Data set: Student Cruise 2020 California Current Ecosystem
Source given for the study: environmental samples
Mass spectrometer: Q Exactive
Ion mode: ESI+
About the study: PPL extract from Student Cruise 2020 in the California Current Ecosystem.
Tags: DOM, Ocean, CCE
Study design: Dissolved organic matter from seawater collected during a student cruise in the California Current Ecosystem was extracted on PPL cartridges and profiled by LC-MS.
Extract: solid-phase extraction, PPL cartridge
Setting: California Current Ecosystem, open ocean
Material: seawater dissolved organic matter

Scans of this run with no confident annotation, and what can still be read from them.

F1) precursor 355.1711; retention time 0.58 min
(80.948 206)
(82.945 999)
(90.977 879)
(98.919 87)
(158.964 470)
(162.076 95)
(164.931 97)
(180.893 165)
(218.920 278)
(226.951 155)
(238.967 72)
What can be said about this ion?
The ion is C13H27N2O9+. This scan alone may not settle the call. Much of the strong signal is not assigned to this ion.

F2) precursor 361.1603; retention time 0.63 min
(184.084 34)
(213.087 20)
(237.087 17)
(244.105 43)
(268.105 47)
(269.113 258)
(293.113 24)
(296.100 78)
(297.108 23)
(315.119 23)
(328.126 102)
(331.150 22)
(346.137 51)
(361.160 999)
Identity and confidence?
Likely formula C15H24N2O8 ([M+H]+, ion C15H25N2O8+).

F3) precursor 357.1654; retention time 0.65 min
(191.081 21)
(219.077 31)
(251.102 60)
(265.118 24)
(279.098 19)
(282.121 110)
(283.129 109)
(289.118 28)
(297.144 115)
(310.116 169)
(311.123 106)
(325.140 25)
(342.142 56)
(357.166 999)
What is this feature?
Tentative composition C16H25N2O7+.

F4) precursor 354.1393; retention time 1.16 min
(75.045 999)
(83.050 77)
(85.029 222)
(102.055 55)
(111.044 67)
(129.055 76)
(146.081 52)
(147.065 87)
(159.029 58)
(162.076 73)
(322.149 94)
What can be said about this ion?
Tentatively COC1OC(C)C(O)C(O)C1OC1OC(C(=O)O)=CC(O)C1O or a related isomer (C13H20O10, [M+NH4]+). Estimated probability 0.50.
Annotated peaks: 75.045 C3H7O2+ | 83.050 C5H7O+ | 85.029 C4H5O2+ | 111.044 C6H7O2+ | 129.055 C6H9O3+ | 147.065 C6H11O4+ | 159.029 C6H7O5+ | 162.076 C6H12NO4+

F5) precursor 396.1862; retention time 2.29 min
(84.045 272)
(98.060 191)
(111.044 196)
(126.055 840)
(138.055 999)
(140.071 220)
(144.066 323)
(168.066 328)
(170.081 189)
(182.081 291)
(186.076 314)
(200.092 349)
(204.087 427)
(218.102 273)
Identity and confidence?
Tentatively COC1OC(C)C(OC2OC(CO)C(O)C(OC)C2NC(C)=O)C(O)C1O or a related isomer (C16H29NO10, [M+H]+). Likely class: Organooxygen compounds. Estimated probability 0.50.
Annotated peaks: 84.045 C4H6NO+ | 98.060 C5H8NO+ | 111.044 C6H7O2+ | 126.055 C6H8NO2+ | 138.055 C7H8NO2+ | 140.071 C7H10NO2+ | 144.066 C6H10NO3+ | 168.066 C8H10NO3+ | 170.081 C8H12NO3+ | 182.081 C9H12NO3+ | 186.076 C8H12NO4+ | 200.092 C9H14NO4+ | 204.087 C8H14NO5+

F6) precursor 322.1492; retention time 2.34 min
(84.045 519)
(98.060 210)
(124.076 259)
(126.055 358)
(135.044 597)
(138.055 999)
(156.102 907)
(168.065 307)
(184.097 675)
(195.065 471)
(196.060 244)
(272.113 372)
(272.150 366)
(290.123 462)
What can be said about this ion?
Likely formula C13H23NO8 ([M+H]+, ion C13H24NO8+). Likely class: Organooxygen compounds. Estimated probability 0.89.
Annotated peaks: 84.045 C4H6NO+ | 98.060 C5H8NO+ | 124.076 C7H10NO+ | 126.055 C6H8NO2+ | 135.044 C8H7O2+ | 138.055 C7H8NO2+ | 156.102 C8H14NO2+ | 168.065 C8H10NO3+ | 184.097 C9H14NO3+ | 195.065 C10H11O4+ | 272.113 C12H18NO6+ (loss of CH6O2) | 290.123 C12H20NO7+ (loss of CH4O)

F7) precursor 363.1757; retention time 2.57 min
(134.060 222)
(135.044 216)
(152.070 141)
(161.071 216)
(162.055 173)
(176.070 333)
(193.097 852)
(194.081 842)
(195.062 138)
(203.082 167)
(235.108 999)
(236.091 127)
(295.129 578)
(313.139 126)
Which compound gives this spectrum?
Likely formula C15H26N2O8 ([M+H]+, ion C15H27N2O8+). Estimated probability 0.87.
Ranked candidates for C15H26N2O8 [M+H]+: COC(=O)C1(OC)CC(O)C(NC(C)=O)C(C(NC(C)=O)C(C)O)O1 (in silico), p=13% | other, p=87%
Annotated peaks: 134.060 C8H8NO+ | 135.044 C8H7O2+ | 152.070 C8H10NO2+ | 161.071 C9H9N2O+ | 162.055 C9H8NO2+ | 176.070 C10H10NO2+ | 193.097 C10H13N2O2+ | 194.081 C10H12NO3+ | 195.062 C5H11N2O6+ | 235.108 C12H15N2O3+ | 295.129 C14H19N2O5+ (loss of CH8O3)

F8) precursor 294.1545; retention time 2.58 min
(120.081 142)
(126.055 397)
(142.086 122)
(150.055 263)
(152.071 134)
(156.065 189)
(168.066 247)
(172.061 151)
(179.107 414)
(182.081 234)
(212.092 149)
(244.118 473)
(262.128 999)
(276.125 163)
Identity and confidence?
Likely formula C12H23NO7 ([M+H]+, ion C12H24NO7+). Likely class: Organooxygen compounds. Estimated probability 0.89.
Annotated peaks: 120.081 C8H10N+ | 126.055 C6H8NO2+ | 142.086 C7H12NO2+ | 150.055 C8H8NO2+ | 152.071 C8H10NO2+ | 156.065 C7H10NO3+ | 179.107 C11H15O2+ | 182.081 C9H12NO3+ | 212.092 C10H14NO4+ (loss of C2H10O3) | 244.118 C11H18NO5+ (loss of CH6O2) | 262.128 C11H20NO6+ (loss of CH4O)

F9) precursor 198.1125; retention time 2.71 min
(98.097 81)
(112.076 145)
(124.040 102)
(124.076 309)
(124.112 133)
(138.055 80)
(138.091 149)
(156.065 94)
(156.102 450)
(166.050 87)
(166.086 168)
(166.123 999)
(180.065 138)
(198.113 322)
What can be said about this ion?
The ion is C10H16NO3+. Estimated probability 1.00.
Annotated peaks: 98.097 C6H12N+ | 112.076 C6H10NO+ (loss of C4H6O2) | 124.040 C6H6NO2+ (loss of C4H10O) | 124.076 C7H10NO+ (loss of C3H6O2) | 124.112 C8H14N+ (loss of C2H2O3) | 138.055 C7H8NO2+ (loss of C3H8O) | 138.091 C8H12NO+ (loss of C2H4O2) | 156.065 C7H10NO3+ (loss of C3H6) | 156.102 C8H14NO2+ (loss of C2H2O) | 166.086 C9H12NO2+ (loss of CH4O) | 198.113 precursor

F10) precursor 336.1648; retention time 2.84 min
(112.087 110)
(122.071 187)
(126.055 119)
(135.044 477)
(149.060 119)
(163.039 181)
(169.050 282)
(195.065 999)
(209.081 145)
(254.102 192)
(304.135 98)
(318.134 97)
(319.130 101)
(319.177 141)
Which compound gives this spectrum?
Reads as calcium adduct ion (CaC9H29N4O5Na+). Estimated probability 0.53.

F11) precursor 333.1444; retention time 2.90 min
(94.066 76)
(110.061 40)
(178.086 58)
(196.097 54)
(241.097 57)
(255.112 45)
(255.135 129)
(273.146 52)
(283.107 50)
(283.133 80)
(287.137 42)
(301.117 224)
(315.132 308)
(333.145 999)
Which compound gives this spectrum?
Tentative composition C17H21N2O5+. This ion alone may not settle the call.

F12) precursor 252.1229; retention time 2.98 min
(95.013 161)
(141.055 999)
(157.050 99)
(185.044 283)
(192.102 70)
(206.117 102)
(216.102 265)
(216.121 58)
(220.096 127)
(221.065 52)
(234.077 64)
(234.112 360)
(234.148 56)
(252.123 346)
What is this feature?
Likely formula C13H17NO4 ([M+H]+, ion C13H18NO4+). Estimated probability 0.86.
Annotated peaks: 95.013 C5H3O2+ | 141.055 C7H9O3+ | 157.050 C7H9O4+ (loss of C6H9N) | 192.102 C11H14NO2+ (loss of C2H4O2) | 206.117 C12H16NO2+ (loss of CH2O2) | 216.102 C13H14NO2+ (loss of 2 H2O) | 234.112 C13H16NO3+ (loss of H2O) | 252.123 precursor

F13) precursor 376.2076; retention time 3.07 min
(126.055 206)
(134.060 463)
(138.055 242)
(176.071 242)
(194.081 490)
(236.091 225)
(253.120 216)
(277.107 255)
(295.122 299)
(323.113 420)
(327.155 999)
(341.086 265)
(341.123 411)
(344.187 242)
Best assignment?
Low-mass fragments fit 126.055 C6H8NO2+. No formula scored well. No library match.

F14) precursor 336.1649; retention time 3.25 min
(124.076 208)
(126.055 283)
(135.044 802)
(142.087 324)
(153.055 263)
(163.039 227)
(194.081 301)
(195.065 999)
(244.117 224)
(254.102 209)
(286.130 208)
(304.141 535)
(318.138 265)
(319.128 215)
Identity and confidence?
Reads as calcium adduct ion (CaC9H29N4O5Na+). Estimated probability 0.53.

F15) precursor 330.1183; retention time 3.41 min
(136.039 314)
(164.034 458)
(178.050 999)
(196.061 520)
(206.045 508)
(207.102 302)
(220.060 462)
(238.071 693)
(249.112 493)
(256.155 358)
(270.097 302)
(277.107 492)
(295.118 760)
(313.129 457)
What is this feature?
Tentative composition C14H20NO8+. Estimated probability 0.75.
Annotated peaks: 136.039 C7H6NO2+ | 164.034 C8H6NO3+ | 178.050 C9H8NO3+ | 196.061 C9H10NO4+ | 207.102 C12H15O3+ | 220.060 C11H10NO4+ | 238.071 C11H12NO5+ (loss of C3H8O3)

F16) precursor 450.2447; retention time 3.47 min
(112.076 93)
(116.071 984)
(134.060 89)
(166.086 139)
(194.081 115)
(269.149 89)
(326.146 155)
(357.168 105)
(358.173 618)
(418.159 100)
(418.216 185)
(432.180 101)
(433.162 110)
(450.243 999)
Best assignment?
Low-mass fragments fit 116.071 C5H10NO2+, 112.076 C6H10NO+. No formula scored well. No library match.

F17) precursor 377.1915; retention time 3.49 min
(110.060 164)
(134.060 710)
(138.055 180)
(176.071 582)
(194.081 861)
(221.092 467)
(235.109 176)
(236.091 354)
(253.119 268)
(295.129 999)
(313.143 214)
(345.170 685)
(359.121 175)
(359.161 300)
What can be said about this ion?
Likely formula C16H28N2O8 ([M+H]+, ion C16H29N2O8+). Estimated probability 0.88.
Annotated peaks: 110.060 C6H8NO+ | 134.060 C8H8NO+ | 138.055 C7H8NO2+ | 176.071 C10H10NO2+ | 194.081 C10H12NO3+ | 295.129 C14H19N2O5+ (loss of C2H10O3)

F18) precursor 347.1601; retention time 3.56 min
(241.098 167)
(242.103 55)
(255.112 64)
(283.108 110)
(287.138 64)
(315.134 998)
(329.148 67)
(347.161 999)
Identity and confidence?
The ion is C18H23N2O5+.

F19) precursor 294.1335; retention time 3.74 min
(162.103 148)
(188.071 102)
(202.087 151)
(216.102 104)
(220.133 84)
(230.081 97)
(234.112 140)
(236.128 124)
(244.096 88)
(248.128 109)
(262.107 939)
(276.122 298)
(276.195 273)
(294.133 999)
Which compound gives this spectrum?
Tentative composition C15H20NO5+. This ion alone may not settle the call.

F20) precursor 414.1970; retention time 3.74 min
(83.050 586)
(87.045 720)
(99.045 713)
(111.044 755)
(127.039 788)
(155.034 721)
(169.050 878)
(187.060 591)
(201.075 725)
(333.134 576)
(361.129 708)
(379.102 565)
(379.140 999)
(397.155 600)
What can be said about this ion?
Likely formula C16H28O11 ([M+NH4]+, ion C16H32NO11+). Likely class: Organooxygen compounds. Estimated probability 0.92.
Annotated peaks: 83.050 C5H7O+ | 87.045 C4H7O2+ | 99.045 C5H7O2+ | 111.044 C6H7O2+ | 127.039 C6H7O3+ | 155.034 C7H7O4+ | 169.050 C8H9O4+ | 187.060 C8H11O5+ | 201.075 C9H13O5+

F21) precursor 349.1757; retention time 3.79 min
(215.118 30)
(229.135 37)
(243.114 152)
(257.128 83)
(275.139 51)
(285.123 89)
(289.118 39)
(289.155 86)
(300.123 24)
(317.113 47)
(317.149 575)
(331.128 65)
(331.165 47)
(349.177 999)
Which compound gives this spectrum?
Likely formula C18H24N2O5 ([M+H]+, ion C18H25N2O5+).

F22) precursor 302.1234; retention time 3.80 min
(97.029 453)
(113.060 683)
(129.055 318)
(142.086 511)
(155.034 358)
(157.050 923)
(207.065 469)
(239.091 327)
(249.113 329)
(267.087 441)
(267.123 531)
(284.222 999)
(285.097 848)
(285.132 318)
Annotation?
The ion is C13H20NO7+. Estimated probability 1.00.
Annotated peaks: 97.029 C5H5O2+ | 113.060 C6H9O2+ | 129.055 C6H9O3+ | 155.034 C7H7O4+ | 157.050 C7H9O4+ | 207.065 C11H11O4+ (loss of C2H9NO3) | 267.087 C13H15O6+ (loss of H2O + NH3) | 285.097 C13H17O7+ (loss of NH3)

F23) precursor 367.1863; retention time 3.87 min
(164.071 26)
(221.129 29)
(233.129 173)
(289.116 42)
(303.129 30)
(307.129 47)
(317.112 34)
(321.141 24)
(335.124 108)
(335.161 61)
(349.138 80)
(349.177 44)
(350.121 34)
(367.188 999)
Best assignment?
Tentative composition C18H27N2O6+.

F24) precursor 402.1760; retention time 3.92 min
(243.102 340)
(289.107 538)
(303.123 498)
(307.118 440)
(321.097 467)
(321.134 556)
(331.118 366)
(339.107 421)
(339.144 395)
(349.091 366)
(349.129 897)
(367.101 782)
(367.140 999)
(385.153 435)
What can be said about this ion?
Neutral losses: H2O + NH3 to 367.140. No formula scored well. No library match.

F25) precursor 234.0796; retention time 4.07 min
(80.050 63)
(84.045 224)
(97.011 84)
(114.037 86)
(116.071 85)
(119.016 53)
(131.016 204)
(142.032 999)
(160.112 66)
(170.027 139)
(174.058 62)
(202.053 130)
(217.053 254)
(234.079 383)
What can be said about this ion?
Likely formula C9H15NO4S ([M+H]+, ion C9H16NO4S+). Likely class: Carboxylic acids and derivatives. Estimated probability 0.86.
Annotated peaks: 80.050 C5H6N+ | 84.045 C4H6NO+ | 97.011 C5H5S+ | 114.037 C5H8NS+ | 116.071 C5H10NO2+ | 119.016 C4H7O2S+ | 131.016 C5H7O2S+ | 142.032 C6H8NOS+ (loss of C3H8O3) | 170.027 C7H8NO2S+ (loss of C2H8O2) | 174.058 C7H12NO2S+ (loss of C2H4O2) | 202.053 C8H12NO3S+ (loss of CH4O) | 217.053 C9H13O4S+ (loss of NH3) | 234.079 precursor

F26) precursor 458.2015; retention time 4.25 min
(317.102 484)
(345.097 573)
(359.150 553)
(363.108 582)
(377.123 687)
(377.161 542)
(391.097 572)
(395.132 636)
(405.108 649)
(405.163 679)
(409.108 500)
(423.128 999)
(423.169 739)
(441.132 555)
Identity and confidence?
The ion is C21H32NO10+.

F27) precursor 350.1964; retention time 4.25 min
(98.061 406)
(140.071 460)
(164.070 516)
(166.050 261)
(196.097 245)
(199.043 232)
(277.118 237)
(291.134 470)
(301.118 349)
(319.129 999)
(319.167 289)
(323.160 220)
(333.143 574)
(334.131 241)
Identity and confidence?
Tentative composition C19H28NO5+. Much of the strong signal is not assigned to this ion.

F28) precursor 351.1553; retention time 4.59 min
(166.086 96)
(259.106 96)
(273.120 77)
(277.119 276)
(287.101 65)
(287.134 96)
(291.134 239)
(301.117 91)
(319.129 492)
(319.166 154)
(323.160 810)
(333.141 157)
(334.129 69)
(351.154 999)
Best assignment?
Tentative composition C17H23N2O6+. Estimated probability 0.75.
Annotated peaks: 166.086 C9H12NO2+ | 259.106 C11H17NO6+• | 277.119 C14H17N2O4+ (loss of C3H6O2) | 291.134 C15H19N2O4+ (loss of C2H4O2) | 323.160 C16H23N2O5+ (loss of CO) | 334.129 C17H20NO6+ (loss of NH3) | 351.154 precursor

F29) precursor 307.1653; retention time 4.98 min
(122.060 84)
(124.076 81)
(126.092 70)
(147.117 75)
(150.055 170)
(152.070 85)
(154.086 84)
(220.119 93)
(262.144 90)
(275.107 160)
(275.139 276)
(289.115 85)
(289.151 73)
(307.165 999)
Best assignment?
Tentative composition C16H23N2O4+. The call may need more than this one scan. Estimated probability 0.71.
Ranked candidates for C16H22N2O4 [M+H]+: COC(=O)C(CCC(=O)NCCc1ccccc1)NC(C)=O (in silico), p=13% | other, p=87%
Annotated peaks: 122.060 C7H8NO+ | 124.076 C7H10NO+ | 126.092 C7H12NO+ | 147.117 C11H15+ | 150.055 C8H8NO2+ | 152.070 C8H10NO2+ | 154.086 C8H12NO2+ | 262.144 C15H20NO3+ (loss of CH3NO) | 275.139 C15H19N2O3+ (loss of CH4O) | 307.165 precursor
